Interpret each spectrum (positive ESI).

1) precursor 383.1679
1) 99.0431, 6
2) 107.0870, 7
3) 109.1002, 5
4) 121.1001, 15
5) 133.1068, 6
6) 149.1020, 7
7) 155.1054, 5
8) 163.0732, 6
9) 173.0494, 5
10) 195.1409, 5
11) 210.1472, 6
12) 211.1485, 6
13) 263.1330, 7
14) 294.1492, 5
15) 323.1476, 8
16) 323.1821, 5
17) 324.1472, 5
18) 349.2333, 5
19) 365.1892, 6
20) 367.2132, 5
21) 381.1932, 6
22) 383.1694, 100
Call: Neutral losses: C2H4O2 to 323.1476. Low-mass fragments fit 107.0870 C8H11+. Retention 4.8 min.

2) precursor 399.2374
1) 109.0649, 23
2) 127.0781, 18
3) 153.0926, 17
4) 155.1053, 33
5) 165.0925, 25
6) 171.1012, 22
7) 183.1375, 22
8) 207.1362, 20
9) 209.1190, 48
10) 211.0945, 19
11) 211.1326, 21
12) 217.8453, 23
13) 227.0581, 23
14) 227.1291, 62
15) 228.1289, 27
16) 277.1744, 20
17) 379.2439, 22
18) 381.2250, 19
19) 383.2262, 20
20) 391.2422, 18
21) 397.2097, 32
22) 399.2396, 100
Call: Ion formula probably C21H35O7+. Retention 4.8 min.

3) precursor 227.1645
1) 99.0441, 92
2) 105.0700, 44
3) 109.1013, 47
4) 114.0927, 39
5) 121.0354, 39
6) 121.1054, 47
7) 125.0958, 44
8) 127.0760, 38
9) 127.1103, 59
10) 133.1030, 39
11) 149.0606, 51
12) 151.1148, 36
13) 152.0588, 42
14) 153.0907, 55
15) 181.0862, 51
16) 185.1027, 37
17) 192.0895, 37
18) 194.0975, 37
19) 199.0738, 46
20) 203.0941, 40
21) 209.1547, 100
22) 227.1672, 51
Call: The ion is C13H23O3+. Much of the strong signal is not assigned to this ion. Retention 4.8 min.

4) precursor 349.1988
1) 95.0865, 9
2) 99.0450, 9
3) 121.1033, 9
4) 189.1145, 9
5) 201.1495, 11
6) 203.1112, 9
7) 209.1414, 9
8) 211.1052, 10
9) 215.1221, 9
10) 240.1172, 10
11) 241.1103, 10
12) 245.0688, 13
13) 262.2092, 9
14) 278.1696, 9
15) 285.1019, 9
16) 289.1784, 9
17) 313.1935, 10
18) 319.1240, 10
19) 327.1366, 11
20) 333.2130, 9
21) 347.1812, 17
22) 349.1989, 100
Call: Ion formula probably C18H30NaO5+. This ion alone may not settle the call. Retention 4.9 min.

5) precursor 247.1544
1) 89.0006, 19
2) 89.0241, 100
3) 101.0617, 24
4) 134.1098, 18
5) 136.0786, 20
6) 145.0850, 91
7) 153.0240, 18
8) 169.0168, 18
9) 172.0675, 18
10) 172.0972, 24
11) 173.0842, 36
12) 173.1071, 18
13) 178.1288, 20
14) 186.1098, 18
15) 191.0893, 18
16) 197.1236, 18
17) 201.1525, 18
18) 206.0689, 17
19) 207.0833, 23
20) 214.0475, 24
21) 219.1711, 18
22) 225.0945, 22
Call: Ion formula probably C12H23O5+. Much of the strong signal is not assigned to this ion. Retention 4.9 min.

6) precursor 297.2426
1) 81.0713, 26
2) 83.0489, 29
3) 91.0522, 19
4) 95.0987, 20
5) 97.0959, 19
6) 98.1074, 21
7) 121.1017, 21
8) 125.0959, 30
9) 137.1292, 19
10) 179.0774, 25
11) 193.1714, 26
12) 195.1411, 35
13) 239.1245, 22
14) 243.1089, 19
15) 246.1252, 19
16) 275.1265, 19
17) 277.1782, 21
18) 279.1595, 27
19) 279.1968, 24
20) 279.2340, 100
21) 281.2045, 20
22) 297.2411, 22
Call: The ion is C18H33O3+. Much of the strong signal is not assigned to this ion. Retention 4.9 min.

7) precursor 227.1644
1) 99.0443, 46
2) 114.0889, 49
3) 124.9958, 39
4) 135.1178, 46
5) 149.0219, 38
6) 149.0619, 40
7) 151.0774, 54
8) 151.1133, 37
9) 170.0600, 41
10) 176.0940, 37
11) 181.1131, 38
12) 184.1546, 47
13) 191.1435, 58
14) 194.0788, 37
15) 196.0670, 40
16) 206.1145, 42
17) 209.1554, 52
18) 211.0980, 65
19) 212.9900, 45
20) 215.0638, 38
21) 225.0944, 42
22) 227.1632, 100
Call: Ion formula probably C13H23O3+. Much of the strong signal is not assigned to this ion. Retention 5.0 min.

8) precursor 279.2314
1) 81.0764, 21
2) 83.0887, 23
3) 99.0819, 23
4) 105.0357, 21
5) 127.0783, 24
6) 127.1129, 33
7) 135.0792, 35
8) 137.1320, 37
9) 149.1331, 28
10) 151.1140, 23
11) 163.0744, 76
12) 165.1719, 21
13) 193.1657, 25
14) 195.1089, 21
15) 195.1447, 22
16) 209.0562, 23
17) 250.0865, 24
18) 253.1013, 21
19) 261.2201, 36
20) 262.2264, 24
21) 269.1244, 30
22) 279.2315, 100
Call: Ion formula probably C18H31O2+. Much of the strong signal is not assigned to this ion. Retention 5.0 min.

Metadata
Sample origin: Homo sapiens
Acquired on: maXis (Bruker Daltonics maXis series)
Preparation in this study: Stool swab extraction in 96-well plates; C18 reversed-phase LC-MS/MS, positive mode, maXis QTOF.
Sample metadata: material: human stool
Study: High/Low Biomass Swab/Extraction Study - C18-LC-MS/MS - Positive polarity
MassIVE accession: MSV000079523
